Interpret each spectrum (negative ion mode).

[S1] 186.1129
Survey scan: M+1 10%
ABUNDANT (> 30 %):
125.0961 [C8H13O-] 186.1130 [precursor]
LESS ABUNDANT (5–30 %):
97.0646 [C6H9O-] 115.9196 139.8717 142.1230 [C8H16NO-]
LOW ABUNDANCE (≤ 5 %):
57.9742 61.9870 99.9247 100.9323 100.9448 128.0342 [C5H6NO3-] 157.8829
Result: [M-H]- of C9H17NO3; best candidate, uncertain: 9-amino-9-oxononanoic acid, NC(=O)CCCCCCCC(=O)O. Retention time: 0.8 min. Collision energy 30.
Ranked candidates for C9H17NO3 [M-H]-: 9-amino-9-oxononanoic acid, NC(=O)CCCCCCCC(=O)O, p=0.59; 3-(2-amino-2-oxoethyl)-5-methylhexanoic acid, CC(C)CC(CC(N)=O)CC(=O)O, p=0.04; something else, p=0.37

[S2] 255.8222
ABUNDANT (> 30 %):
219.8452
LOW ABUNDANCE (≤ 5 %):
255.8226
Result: Likely inorganic or metal-containing ion. This scan alone may not settle the call. Retention time: 0.8 min. Collision energy 30.

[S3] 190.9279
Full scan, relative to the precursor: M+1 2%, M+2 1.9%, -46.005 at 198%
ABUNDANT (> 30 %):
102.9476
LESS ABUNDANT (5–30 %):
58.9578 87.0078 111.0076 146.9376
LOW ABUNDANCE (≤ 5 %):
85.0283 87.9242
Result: Likely inorganic or metal-containing ion. Retention time: 0.9 min. Collision energy 30.

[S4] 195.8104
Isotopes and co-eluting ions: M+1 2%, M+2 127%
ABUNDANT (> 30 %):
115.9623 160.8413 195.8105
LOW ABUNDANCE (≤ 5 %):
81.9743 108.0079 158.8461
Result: Likely inorganic or metal-containing ion. This scan alone may not settle the call. Retention time: 0.9 min. Collision energy 30.

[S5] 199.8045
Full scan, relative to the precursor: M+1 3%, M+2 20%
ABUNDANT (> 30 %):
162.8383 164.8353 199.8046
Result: Likely inorganic or metal-containing ion. This scan alone may not settle the call. Retention time: 0.9 min. Collision energy 30.

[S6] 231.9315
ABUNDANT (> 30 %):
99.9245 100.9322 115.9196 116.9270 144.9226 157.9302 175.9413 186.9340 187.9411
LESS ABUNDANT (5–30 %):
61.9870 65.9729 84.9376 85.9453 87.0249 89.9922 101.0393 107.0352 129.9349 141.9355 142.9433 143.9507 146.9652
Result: Likely inorganic or metal-containing ion. Retention time: 0.9 min. Collision energy 30.

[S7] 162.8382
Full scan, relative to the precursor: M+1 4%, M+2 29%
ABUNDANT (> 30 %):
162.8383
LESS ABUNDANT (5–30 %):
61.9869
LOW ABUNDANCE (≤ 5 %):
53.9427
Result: Likely inorganic or metal-containing ion. This scan alone may not settle the call. Retention time: 0.9 min. Collision energy 30.

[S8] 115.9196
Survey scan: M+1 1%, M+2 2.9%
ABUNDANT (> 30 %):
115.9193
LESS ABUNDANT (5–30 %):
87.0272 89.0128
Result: Likely inorganic or metal-containing ion. This scan alone may not settle the call. Retention time: 0.9 min. Collision energy 30.

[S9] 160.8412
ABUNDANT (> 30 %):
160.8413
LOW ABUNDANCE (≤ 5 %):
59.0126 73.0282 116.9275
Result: Likely inorganic or metal-containing ion. This scan alone may not settle the call. Retention time: 0.9 min. Collision energy 30.

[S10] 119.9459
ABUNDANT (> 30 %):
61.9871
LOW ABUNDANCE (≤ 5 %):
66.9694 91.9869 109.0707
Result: Likely inorganic or metal-containing ion. Retention time: 0.9 min. Collision energy 30.

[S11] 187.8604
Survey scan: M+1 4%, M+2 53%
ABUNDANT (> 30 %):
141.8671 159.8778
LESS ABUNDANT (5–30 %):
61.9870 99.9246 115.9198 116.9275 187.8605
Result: Likely inorganic or metal-containing ion. Retention time: 0.9 min. Collision energy 30.

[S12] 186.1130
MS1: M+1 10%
ABUNDANT (> 30 %):
125.0961 [C8H13O-] 186.1130 [precursor]
LESS ABUNDANT (5–30 %):
128.0343 [C5H6NO3-] 139.8718
LOW ABUNDANCE (≤ 5 %):
57.9745 61.9869 97.0644 115.9190 142.1228 157.8828
Result: [M-H]- of C9H17NO3; best candidate, uncertain: 9-amino-9-oxononanoic acid, NC(=O)CCCCCCCC(=O)O. Retention time: 0.9 min. Collision energy 30.
Ranked candidates for C9H17NO3 [M-H]-: 9-amino-9-oxononanoic acid, NC(=O)CCCCCCCC(=O)O, p=0.59; 3-(2-amino-2-oxoethyl)-5-methylhexanoic acid, CC(C)CC(CC(N)=O)CC(=O)O, p=0.04; something else, p=0.37

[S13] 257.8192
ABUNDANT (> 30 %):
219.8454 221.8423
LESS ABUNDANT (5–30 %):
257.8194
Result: Likely inorganic or metal-containing ion. This scan alone may not settle the call. Retention time: 0.9 min. Collision energy 30.

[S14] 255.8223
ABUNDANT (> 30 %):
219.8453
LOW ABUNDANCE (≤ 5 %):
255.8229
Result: Likely inorganic or metal-containing ion. This scan alone may not settle the call. Retention time: 0.9 min. Collision energy 30.

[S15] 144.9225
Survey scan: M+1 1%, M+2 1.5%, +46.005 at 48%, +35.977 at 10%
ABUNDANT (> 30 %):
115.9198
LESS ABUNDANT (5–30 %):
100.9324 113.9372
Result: Likely inorganic or metal-containing ion. This scan alone may not settle the call. Retention time: 0.9 min. Collision energy 30.

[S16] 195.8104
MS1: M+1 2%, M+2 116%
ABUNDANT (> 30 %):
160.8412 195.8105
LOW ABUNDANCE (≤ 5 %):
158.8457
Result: Likely inorganic or metal-containing ion. Retention time: 0.9 min. Collision energy 30.

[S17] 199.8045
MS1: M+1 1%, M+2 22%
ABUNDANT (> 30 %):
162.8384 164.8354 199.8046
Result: Likely inorganic or metal-containing ion. This scan alone may not settle the call. Retention time: 0.9 min. Collision energy 30.

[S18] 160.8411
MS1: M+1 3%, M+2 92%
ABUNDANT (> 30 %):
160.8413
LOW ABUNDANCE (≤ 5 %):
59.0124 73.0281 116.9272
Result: Likely inorganic or metal-containing ion. This scan alone may not settle the call. Retention time: 0.9 min. Collision energy 30.

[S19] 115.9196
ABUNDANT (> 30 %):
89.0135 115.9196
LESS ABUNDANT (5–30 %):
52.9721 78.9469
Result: Likely inorganic or metal-containing ion. This scan alone may not settle the call. Retention time: 1.0 min. Collision energy 30.

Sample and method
Sample origin: Arabidopsis thaliana
Mass spectrometer: Thermo Q Exactive HF hybrid Orbitrap
Method: HILIC amide, negative mode
Material: plant tissue
Title: Arabidopsis Nit1 knockout metabolomics
